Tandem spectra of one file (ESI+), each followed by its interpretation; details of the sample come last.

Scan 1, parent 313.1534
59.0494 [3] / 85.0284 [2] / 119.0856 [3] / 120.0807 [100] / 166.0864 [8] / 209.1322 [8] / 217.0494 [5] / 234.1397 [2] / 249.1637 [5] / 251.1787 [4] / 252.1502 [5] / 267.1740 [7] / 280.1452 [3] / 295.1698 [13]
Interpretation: [M+H]+ of C18H20N2O3; probably Phe-Phe, NC(Cc1ccccc1)C(=O)NC(Cc1ccccc1)C(=O)O or a near isomer. Likely class: Carboxylic acids and derivatives. Confidence 0.79. Retention time: 3.4 min.
Chance of each structure for C18H20N2O3 [M+H]+: Phe-Phe, NC(Cc1ccccc1)C(=O)NC(Cc1ccccc1)C(=O)O: 79% | none of these: 21%
Annotated peaks: 120.0807 C8H10N+ | 166.0864 C9H12NO2+ | 209.1322 C16H17+

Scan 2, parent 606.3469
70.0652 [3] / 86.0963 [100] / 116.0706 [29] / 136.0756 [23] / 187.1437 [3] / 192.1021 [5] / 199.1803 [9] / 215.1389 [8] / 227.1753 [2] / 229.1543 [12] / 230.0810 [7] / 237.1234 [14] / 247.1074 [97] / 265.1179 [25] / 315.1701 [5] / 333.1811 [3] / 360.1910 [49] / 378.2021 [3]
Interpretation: Ion formula probably C30H48N5O8+. Confidence 0.81. Retention time: 3.7 min.
Annotated peaks: 86.0963 C5H12N+ | 116.0706 C5H10NO2+ | 136.0756 C8H10NO+ | 192.1021 C11H14NO2+ | 199.1803 C11H23N2O+ | 215.1389 C10H19N2O3+ | 229.1543 C11H21N2O3+ | 230.0810 C13H12NO3+ | 237.1234 C12H17N2O3+ | 247.1074 C13H15N2O3+ | 265.1179 C13H17N2O4+ | 315.1701 C18H23N2O3+ | 360.1910 C19H26N3O4+

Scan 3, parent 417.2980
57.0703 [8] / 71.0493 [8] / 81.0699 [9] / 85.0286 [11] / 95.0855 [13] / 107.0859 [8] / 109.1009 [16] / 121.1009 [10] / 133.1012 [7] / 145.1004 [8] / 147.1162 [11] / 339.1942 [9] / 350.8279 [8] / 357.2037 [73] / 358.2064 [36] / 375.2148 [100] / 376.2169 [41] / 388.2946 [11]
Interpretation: Composition C26H41O4+; not identified further. A better scan would help confirm this. Some main peaks are unassigned, so the spectrum may be mixed. Retention time: 4.4 min.

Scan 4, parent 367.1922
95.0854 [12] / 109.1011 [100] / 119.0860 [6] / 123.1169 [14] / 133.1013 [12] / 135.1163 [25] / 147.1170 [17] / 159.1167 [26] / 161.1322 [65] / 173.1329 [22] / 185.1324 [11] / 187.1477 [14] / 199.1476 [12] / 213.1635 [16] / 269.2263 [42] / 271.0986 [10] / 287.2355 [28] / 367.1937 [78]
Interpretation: Ion formula probably C20H31O4S+. Likely class: Prenol lipids. Confidence 0.79. Retention time: 5.4 min.
Annotated peaks: 95.0854 C7H11+ | 109.1011 C8H13+ | 119.0860 C9H11+ | 123.1169 C9H15+ | 133.1013 C10H13+ | 135.1163 C10H15+ | 147.1170 C11H15+ | 159.1167 C12H15+ | 161.1322 C12H17+ | 173.1329 C13H17+ | 185.1324 C14H17+ | 187.1477 C14H19+ | 199.1476 C15H19+ | 213.1635 C16H21+ | 269.2263 C20H29+ loss of H2O4S | 367.1937 precursor

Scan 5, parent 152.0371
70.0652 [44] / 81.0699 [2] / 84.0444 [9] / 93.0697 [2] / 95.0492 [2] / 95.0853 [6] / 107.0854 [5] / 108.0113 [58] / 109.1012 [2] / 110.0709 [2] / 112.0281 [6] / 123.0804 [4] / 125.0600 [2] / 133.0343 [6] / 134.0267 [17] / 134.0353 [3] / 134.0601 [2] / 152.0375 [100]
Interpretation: Ion formula probably C4H10NO3S+. The call may need more than this one scan. Confidence 0.84. Retention time: 0.7 min.
Chance of each structure: 2-(ethenylamino)ethanesulfonic acid, C=CNCCS(=O)(=O)O as [M+H]+: 35% | 2-(2-hydroxyethylamino)ethanesulfonic acid, O=S(=O)(O)CCNCCO as [M+H-H2O]+: 10% | 2-(aziridin-1-yl)ethanesulfonic acid, O=S(=O)(O)CCN1CC1 as [M+H]+: 6% | none of these: 49%
Annotated peaks: 70.0652 C4H8N+ loss of H2O3S | 84.0444 C4H6NO+ loss of H4O2S | 108.0113 C2H6NO2S+ loss of C2H4O | 134.0267 C4H8NO2S+ loss of H2O | 152.0375 precursor

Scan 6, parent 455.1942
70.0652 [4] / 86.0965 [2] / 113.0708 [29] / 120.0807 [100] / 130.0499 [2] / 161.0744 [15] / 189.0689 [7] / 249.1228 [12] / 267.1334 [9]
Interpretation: Ion formula probably C20H31N4O6S+. Confidence 0.56. Retention time: 3.1 min.
Chance of each structure for C20H30N4O6S [M+H]+: CSCCC(NC(=O)CN)C(=O)NC(Cc1ccccc1)C(=O)NC(C(=O)O)C(C)O (in silico): 11% | none of these: 89%
Annotated peaks: 113.0708 C5H9N2O+ | 120.0807 C8H10N+ | 161.0744 C6H13N2OS+ | 249.1228 C13H17N2O3+ | 267.1334 C13H19N2O4+

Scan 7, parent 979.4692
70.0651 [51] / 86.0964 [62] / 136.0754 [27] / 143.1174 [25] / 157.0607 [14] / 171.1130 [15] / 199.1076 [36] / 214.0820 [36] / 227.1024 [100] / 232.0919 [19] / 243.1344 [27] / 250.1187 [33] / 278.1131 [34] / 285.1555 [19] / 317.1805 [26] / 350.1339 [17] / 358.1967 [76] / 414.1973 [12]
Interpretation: Low-mass fragments fit 171.1130 C8H15N2O2+, 157.0607 C6H9N2O3+, 143.1174 C7H15N2O+, 136.0754 C8H10NO+, 86.0964 C5H12N+, 70.0651 C4H8N+. Possible markers: 136.0754 (tyrosine immonium), 86.0964 (leucine or isoleucine immonium), 70.0651 (proline immonium). Retention time: 3.4 min.

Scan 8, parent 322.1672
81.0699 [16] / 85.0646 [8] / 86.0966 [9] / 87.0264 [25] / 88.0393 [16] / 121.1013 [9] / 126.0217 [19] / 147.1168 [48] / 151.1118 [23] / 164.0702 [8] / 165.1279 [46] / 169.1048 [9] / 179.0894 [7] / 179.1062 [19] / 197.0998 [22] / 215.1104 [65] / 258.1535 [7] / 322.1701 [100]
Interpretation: Likely formula C14H27NO5S ([M+H]+, ion C14H28NO5S+). A better scan would help confirm this. Confidence 0.70. Retention time: 3.4 min.
Chance of each structure for C14H27NO5S [M+H]+: CC(=O)CCCCCCCCCC(=O)NCCS(=O)(=O)O (in silico): 12% | none of these: 88%
Annotated peaks: 81.0699 C6H9+ | 85.0646 C5H9O+ | 86.0966 C5H12N+ | 87.0264 C4H7S+ | 88.0393 C3H6NO2+ | 121.1013 C9H13+ | 126.0217 C2H8NO3S+ | 147.1168 C11H15+ | 151.1118 C10H15O+ | 164.0702 C9H10NO2+ | 165.1279 C11H17O+ | 169.1048 C10H17S+ | 179.0894 C11H15S+ | 179.1062 C11H15O2+ | 197.0998 C11H17OS+ | 215.1104 C11H19O2S+ | 322.1701 precursor

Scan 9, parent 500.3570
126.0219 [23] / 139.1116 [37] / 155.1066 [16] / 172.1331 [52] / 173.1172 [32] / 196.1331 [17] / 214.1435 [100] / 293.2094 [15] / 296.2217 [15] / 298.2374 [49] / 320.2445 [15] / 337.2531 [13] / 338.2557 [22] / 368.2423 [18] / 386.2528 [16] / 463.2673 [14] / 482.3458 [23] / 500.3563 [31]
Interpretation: Ion formula probably C27H50NO7+. Confidence 0.86. Retention time: 4.6 min.
Annotated peaks: 139.1116 C9H15O+ | 155.1066 C9H15O2+ | 172.1331 C9H18NO2+ | 173.1172 C9H17O3+ | 196.1331 C11H18NO2+ | 214.1435 C11H20NO3+ | 296.2217 C17H30NO3+ | 298.2374 C17H32NO3+ | 337.2531 C24H33O+ | 368.2423 C20H34NO5+ | 386.2528 C20H36NO6+ | 482.3458 C27H48NO6+ loss of H2O | 500.3563 precursor

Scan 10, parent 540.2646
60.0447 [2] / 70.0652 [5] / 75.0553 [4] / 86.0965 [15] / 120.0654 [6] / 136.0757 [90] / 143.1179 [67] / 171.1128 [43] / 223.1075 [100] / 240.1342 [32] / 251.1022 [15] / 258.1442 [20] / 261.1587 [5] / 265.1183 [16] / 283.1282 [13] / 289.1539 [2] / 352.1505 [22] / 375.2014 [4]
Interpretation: Ion formula probably C24H38N5O9+. A better scan would help confirm this. Confidence 0.71. Retention time: 2.7 min.
Chance of each structure for C24H37N5O9 [M+H]+: CC(C)CC(NC(=O)C(CO)NC(=O)CNC(=O)C(NC(=O)C(N)Cc1ccc(O)cc1)C(C)O)C(=O)O (in silico): 11% | none of these: 89%
Annotated peaks: 70.0652 C4H8N+ | 75.0553 C2H7N2O+ | 86.0965 C5H12N+ | 120.0654 C4H10NO3+ | 136.0757 C8H10NO+ | 143.1179 C7H15N2O+ | 171.1128 C8H15N2O2+ | 223.1075 C11H15N2O3+ | 240.1342 C11H18N3O3+ | 251.1022 C12H15N2O4+ | 258.1442 C11H20N3O4+ | 261.1587 C15H21N2O2+ | 265.1183 C13H17N2O4+ | 283.1282 C13H19N2O5+ | 352.1505 C16H22N3O6+

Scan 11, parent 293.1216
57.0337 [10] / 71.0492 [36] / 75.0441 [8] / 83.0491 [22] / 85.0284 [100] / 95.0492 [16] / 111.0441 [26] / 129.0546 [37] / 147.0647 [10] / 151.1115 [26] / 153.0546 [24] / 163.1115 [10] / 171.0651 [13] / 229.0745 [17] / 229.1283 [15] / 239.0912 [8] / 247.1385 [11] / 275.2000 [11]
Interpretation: Composition C12H21O8+; not identified further. A better scan would help confirm this. Confidence 0.93. Retention time: 4.4 min.
Annotated peaks: 57.0337 C3H5O+ | 71.0492 C4H7O+ | 75.0441 C3H7O2+ | 83.0491 C5H7O+ | 85.0284 C4H5O2+ | 95.0492 C6H7O+ | 111.0441 C6H7O2+ | 129.0546 C6H9O3+ | 147.0647 C6H11O4+ | 151.1115 C10H15O+ | 153.0546 C8H9O3+ | 163.1115 C11H15O+ | 171.0651 C8H11O4+ | 239.0912 C12H15O5+ loss of 3 H2O

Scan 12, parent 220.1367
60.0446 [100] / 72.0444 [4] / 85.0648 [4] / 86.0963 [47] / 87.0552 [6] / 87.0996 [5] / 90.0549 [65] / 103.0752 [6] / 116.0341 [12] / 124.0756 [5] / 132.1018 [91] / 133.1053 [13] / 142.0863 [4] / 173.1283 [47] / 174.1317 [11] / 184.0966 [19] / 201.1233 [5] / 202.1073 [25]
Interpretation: [M+H]+ of C9H18N2O4; a weak lead is Serylleucine, CC(C)CC(NC(=O)C(N)CO)C(=O)O or something close to it. Likely class: Carboxylic acids and derivatives. What was isolated is the M+1 isotope of that ion. Confidence 0.60. Retention time: 2.4 min.

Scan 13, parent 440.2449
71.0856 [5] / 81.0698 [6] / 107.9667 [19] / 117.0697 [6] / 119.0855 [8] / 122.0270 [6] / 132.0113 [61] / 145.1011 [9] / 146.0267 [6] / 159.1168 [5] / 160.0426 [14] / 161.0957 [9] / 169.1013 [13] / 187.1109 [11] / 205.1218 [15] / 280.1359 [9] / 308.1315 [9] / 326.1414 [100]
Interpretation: Ion formula probably C23H38NO5S+. Confidence 0.54. Retention time: 5.1 min.
Annotated peaks: 71.0856 C5H11+ | 81.0698 C6H9+ | 117.0697 C9H9+ | 119.0855 C9H11+ | 122.0270 C3H8NO2S+ | 132.0113 C4H6NO2S+ | 145.1011 C11H13+ | 146.0267 C5H8NO2S+ | 159.1168 C12H15+ | 160.0426 C6H10NO2S+ | 161.0957 C11H13O+ | 169.1013 C13H13+ | 187.1109 C13H15O+ | 205.1218 C13H17O2+ | 280.1359 C15H22NO2S+ | 308.1315 C16H22NO3S+ | 326.1414 C16H24NO4S+

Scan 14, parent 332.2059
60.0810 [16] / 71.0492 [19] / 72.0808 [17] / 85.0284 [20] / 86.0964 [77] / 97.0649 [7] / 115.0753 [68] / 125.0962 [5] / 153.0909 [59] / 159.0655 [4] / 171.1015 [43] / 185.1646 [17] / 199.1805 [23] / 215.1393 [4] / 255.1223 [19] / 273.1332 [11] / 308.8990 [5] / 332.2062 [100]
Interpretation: Tentatively the lipid CAR 9:1;O2 (C16H29NO6, [M+H]+). Confidence 0.59. Retention time: 2.5 min.
Annotated peaks: 60.0810 C3H10N+ | 71.0492 C4H7O+ | 72.0808 C4H10N+ | 85.0284 C4H5O2+ | 86.0964 C5H12N+ | 97.0649 C6H9O+ | 115.0753 C6H11O2+ | 125.0962 C8H13O+ | 153.0909 C9H13O2+ | 159.0655 C7H11O4+ | 171.1015 C9H15O3+ | 255.1223 C13H19O5+ loss of C3H11NO | 273.1332 C13H21O6+ loss of C3H9N | 332.2062 precursor

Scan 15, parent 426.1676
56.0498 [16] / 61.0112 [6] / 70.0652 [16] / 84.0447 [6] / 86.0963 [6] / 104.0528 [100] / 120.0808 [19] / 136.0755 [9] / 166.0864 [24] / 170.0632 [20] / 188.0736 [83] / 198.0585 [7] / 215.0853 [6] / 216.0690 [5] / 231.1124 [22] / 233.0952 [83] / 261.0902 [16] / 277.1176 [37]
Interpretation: [M+H]+ of C19H27N3O6S; a weak lead is Met-Glu-Phe, CSCCC(N)C(=O)NC(CCC(=O)O)C(=O)NC(Cc1ccccc1)C(=O)O or something close to it. Confidence 0.57. Retention time: 3.3 min.
Chance of each structure for C19H27N3O6S [M+H]+: Met-Glu-Phe, CSCCC(N)C(=O)NC(CCC(=O)O)C(=O)NC(Cc1ccccc1)C(=O)O: 57% | none of these: 43%
Annotated peaks: 56.0498 C3H6N+ | 61.0112 C2H5S+ | 70.0652 C4H8N+ | 84.0447 C4H6NO+ | 86.0963 C5H12N+ | 104.0528 C4H10NS+ | 120.0808 C8H10N+ | 136.0755 C8H10NO+ | 166.0864 C9H12NO2+ | 170.0632 C8H12NOS+ | 188.0736 C8H14NO2S+ | 198.0585 C9H12NO2S+ | 216.0690 C9H14NO3S+ | 231.1124 C13H15N2O2+ | 277.1176 C14H17N2O4+

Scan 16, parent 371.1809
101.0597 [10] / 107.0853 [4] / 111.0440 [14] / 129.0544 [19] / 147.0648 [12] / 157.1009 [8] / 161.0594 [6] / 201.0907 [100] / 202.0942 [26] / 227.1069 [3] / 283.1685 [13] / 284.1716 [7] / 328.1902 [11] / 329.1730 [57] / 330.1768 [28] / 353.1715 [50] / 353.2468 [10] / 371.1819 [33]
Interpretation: Ion formula probably C20H28NaO5+. Confidence 0.75. Retention time: 4.5 min.
Annotated peaks: 101.0597 C5H9O2+ | 111.0440 C6H7O2+ | 129.0544 C6H9O3+ | 147.0648 C6H11O4+ | 157.1009 C12H13+ | 161.0594 C10H9O2+ | 201.0907 C13H13O2+ | 283.1685 C19H23O2+ loss of CH5NaO3 | 329.1730 C18H26NaO4+ loss of C2H2O | 353.1715 C20H26NaO4+ loss of H2O | 371.1819 precursor

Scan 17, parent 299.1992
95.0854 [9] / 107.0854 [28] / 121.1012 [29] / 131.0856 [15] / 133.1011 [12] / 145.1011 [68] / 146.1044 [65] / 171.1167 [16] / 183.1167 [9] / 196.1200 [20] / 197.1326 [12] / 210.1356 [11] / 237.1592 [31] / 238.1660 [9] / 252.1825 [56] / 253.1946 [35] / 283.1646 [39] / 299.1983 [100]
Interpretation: Precursor loses CH2O2 to 253.1946. Low-mass fragments fit 171.1167 C13H15+, 145.1011 C11H13+, 133.1011 C10H13+, 131.0856 C10H11+, 121.1012 C9H13+, 107.0854 C8H11+, 95.0854 C7H11+. Retention time: 5.2 min.

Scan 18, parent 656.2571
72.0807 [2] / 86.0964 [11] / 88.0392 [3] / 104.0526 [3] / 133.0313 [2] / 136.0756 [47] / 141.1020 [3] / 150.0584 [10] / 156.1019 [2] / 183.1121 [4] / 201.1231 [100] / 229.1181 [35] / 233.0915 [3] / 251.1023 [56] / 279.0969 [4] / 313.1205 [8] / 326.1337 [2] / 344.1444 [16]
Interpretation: Ion formula probably C28H42N5O11S+. Confidence 0.59. Retention time: 3.2 min.
Annotated peaks: 86.0964 C5H12N+ | 136.0756 C8H10NO+ | 150.0584 C5H12NO2S+ | 201.1231 C9H17N2O3+ | 229.1181 C10H17N2O4+ | 251.1023 C12H15N2O4+

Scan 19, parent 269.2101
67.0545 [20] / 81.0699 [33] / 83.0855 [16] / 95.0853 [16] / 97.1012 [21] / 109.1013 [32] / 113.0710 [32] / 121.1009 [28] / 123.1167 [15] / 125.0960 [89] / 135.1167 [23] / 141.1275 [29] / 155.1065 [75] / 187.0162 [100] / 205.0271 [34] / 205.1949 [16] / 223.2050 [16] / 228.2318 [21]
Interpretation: Composition C16H29O3+; not identified further. Confidence 0.94. Retention time: 6.9 min.
Annotated peaks: 67.0545 C5H7+ | 81.0699 C6H9+ | 83.0855 C6H11+ | 95.0853 C7H11+ | 97.1012 C7H13+ | 109.1013 C8H13+ | 121.1009 C9H13+ | 123.1167 C9H15+ | 125.0960 C8H13O+ | 135.1167 C10H15+ | 141.1275 C9H17O+ | 155.1065 C9H15O2+ | 205.1949 C15H25+ loss of CH2O2 + H2O | 223.2050 C15H27O+ loss of CH2O2

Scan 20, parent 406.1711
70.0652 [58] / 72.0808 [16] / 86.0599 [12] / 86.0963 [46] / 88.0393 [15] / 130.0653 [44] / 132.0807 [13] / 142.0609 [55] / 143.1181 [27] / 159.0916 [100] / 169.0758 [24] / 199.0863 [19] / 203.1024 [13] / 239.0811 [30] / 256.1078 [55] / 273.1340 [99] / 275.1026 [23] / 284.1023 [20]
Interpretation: Ion formula probably C18H24N5O6+. Likely class: Polypeptides. Confidence 0.58. Retention time: 2.6 min.
Chance of each structure for C18H23N5O6 [M+H]+: NC(=O)CC(N)C(=O)NC(Cc1c[nH]c2ccccc12)C(=O)NC(CO)C(=O)O: 15% | NC(=O)CC(NC(=O)C(CO)NC(=O)C(N)Cc1c[nH]c2ccccc12)C(=O)O: 7% | NC(=O)CC(NC(=O)C(N)Cc1c[nH]c2ccccc12)C(=O)NC(CO)C(=O)O: 6% | NC(CO)C(=O)NC(Cc1c[nH]c2ccccc12)C(=O)NCC(=O)NCC(=O)O: 6% | none of these: 66%
Annotated peaks: 70.0652 C4H8N+ | 72.0808 C4H10N+ | 86.0599 C4H8NO+ | 86.0963 C5H12N+ | 88.0393 C3H6NO2+ | 130.0653 C9H8N+ | 132.0807 C9H10N+ | 142.0609 C5H8N3O2+ | 143.1181 C7H15N2O+ | 159.0916 C10H11N2+ | 169.0758 C11H9N2+ | 199.0863 C12H11N2O+ | 203.1024 C8H15N2O4+ | 239.0811 C14H11N2O2+ | 256.1078 C14H14N3O2+ | 275.1026 C14H15N2O4+ | 284.1023 C15H14N3O3+

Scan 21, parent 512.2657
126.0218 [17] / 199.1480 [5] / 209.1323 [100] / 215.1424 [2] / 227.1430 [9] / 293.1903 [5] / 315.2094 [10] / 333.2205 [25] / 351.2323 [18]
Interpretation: Likely formula C26H41NO7S ([M+H]+, ion C26H42NO7S+). Likely class: Steroids and steroid derivatives. Confidence 0.75. Retention time: 4.1 min.
Chance of each structure for C26H41NO7S [M+H]+: CC(CCC(=O)NCCS(=O)(=O)O)C1CCC2C3C(O)CC4=CC(=O)CCC4(C)C3CC(O)C12C (in silico): 11% | none of these: 89%
Annotated peaks: 126.0218 C2H8NO3S+ | 199.1480 C15H19+ | 209.1323 C16H17+ | 227.1430 C16H19O+ | 315.2094 C24H27+ | 333.2205 C24H29O+ | 351.2323 C24H31O2+

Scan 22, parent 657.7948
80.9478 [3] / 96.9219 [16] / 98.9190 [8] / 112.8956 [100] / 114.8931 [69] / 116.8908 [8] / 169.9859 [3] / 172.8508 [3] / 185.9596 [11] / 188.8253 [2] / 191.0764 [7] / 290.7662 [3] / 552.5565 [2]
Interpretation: Likely inorganic or metal-containing ion. Confidence 0.65. Retention time: 0.6 min.

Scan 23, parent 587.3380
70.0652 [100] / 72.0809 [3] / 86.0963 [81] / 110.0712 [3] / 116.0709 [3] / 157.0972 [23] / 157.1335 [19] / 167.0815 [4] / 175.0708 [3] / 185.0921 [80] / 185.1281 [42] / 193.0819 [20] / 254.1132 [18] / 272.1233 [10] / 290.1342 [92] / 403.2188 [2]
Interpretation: Ion formula probably C26H47N6O9+. Confidence 0.66. Retention time: 3.1 min.
Annotated peaks: 70.0652 C4H8N+ | 86.0963 C5H12N+ | 157.0972 C7H13N2O2+ | 157.1335 C8H17N2O+ | 185.0921 C8H13N2O3+ | 185.1281 C9H17N2O2+ | 193.0819 C6H13N2O5+ | 254.1132 C11H16N3O4+ | 272.1233 C11H18N3O5+ | 290.1342 C11H20N3O6+

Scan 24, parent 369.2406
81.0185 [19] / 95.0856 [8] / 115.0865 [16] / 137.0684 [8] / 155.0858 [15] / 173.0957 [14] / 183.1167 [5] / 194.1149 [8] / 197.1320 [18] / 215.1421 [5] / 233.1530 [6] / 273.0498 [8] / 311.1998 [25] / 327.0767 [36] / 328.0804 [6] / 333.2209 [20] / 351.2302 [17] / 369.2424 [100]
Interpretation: Ion formula probably C24H33O3+. Retention time: 5.8 min.

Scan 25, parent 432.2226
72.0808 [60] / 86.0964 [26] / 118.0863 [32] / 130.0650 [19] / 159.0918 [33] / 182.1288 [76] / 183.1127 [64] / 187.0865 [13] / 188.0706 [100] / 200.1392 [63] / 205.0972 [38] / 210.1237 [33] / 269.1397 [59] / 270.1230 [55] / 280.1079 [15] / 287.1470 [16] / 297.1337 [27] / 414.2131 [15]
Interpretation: Ion formula probably C21H30N5O5+. Confidence 0.89. Retention time: 3.2 min.
Annotated peaks: 72.0808 C4H10N+ | 86.0964 C5H12N+ | 118.0863 C5H12NO2+ | 130.0650 C9H8N+ | 159.0918 C10H11N2+ | 182.1288 C9H16N3O+ | 183.1127 C9H15N2O2+ | 187.0865 C11H11N2O+ | 188.0706 C11H10NO2+ | 200.1392 C9H18N3O2+ | 205.0972 C11H13N2O2+ | 210.1237 C10H16N3O2+ | 269.1397 C15H17N4O+ | 270.1230 C15H16N3O2+ | 287.1470 C12H21N3O5+• | 297.1337 C16H17N4O2+ | 414.2131 C21H28N5O4+ loss of H2O

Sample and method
Organism: Nasua nasua
Mass spectrometer: Q Exactive
Preparation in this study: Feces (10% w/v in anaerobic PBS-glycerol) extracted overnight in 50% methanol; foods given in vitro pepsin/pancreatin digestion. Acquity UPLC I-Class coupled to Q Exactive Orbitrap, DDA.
Material: feces
Method: LC-MS/MS, Q Exactive, DDA
Extract: 50% methanol
Study: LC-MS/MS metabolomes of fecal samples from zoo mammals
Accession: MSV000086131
